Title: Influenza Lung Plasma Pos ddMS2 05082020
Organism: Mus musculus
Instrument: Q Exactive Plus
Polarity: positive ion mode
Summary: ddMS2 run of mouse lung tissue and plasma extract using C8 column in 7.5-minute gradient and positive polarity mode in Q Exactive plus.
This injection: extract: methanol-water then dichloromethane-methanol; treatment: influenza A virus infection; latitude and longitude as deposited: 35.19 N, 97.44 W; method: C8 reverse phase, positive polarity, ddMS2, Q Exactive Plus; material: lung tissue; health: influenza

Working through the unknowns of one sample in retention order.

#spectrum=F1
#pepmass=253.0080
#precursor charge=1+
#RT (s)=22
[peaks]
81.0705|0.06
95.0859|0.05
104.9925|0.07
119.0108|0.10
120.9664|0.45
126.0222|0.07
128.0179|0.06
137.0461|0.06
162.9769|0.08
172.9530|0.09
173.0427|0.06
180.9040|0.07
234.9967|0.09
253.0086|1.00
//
C5H11NaO8P+; most likely C5H11O8P as [M+Na]+. No structure assigned.

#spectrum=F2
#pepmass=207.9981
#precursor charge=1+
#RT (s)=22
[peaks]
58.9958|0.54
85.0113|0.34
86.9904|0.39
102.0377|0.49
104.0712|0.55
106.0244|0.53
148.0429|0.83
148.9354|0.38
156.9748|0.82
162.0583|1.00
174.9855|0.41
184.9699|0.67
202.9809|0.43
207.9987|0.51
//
No confident formula. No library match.

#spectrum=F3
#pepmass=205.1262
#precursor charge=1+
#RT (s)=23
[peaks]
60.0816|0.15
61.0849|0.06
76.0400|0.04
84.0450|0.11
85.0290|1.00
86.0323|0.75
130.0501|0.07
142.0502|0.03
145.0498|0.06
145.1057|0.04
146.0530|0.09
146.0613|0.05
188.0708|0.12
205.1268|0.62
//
Composition C9H18NO4+; not identified further. Likely class: Carboxylic acids and derivatives. The selected precursor is its M+1 isotope peak.

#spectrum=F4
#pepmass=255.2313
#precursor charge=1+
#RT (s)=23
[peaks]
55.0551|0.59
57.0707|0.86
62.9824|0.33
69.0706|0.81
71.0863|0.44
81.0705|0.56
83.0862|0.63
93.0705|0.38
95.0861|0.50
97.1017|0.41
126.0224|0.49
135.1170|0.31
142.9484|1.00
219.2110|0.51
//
Mass differences fit 2 H2O to 219.2110. Fragments with one fitting formula: 97.1017 C7H13+, 95.0861 C7H11+, 83.0862 C6H11+, 81.0705 C6H9+, 71.0863 C5H11+, 69.0706 C5H9+, 57.0707 C4H9+, 55.0551 C4H7+. No confident formula. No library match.

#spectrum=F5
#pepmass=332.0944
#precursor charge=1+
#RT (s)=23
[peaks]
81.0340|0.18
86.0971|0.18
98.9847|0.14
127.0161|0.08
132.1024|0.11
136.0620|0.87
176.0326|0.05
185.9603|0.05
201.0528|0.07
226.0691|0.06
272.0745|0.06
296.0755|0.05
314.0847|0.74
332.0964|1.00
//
Composition C11H19NNaO9+; not identified further. Likely class: Organooxygen compounds.
Peaks: 332.0964 C11H19NNaO9+ precursor | 314.0847 C11H17NNaO8+ loss of H2O | 272.0745 C9H15NNaO7+ loss of C2H4O2 | 226.0691 C8H13NNaO5+ loss of C3H6O4 | 132.1024 C6H14NO2+ loss of C5H5NaO7 | 86.0971 C5H12N+ | 81.0340 C5H5O+

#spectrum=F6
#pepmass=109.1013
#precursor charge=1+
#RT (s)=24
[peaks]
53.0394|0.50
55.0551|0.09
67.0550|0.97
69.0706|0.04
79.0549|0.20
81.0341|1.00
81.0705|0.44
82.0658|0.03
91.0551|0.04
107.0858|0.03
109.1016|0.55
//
Composition C8H13+; not identified further.
Peaks: 109.1016 C8H13+ precursor | 81.0705 C6H9+ loss of C2H4 | 79.0549 C6H7+ loss of C2H6 | 67.0550 C5H7+ loss of C3H6 | 55.0551 C4H7+ loss of C4H6 | 53.0394 C4H5+ loss of C4H8

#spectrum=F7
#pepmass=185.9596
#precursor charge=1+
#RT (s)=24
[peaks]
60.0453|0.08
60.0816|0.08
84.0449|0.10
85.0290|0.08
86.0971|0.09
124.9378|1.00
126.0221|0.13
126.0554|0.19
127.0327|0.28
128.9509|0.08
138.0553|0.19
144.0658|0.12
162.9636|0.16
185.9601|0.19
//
No confident formula. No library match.

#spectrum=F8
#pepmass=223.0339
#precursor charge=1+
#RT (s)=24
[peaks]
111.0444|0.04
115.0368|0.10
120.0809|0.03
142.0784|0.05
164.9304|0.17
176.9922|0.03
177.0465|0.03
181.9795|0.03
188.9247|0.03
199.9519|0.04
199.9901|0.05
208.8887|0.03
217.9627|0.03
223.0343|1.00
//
Mass differences fit C2H6O to 176.9922. No confident formula. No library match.
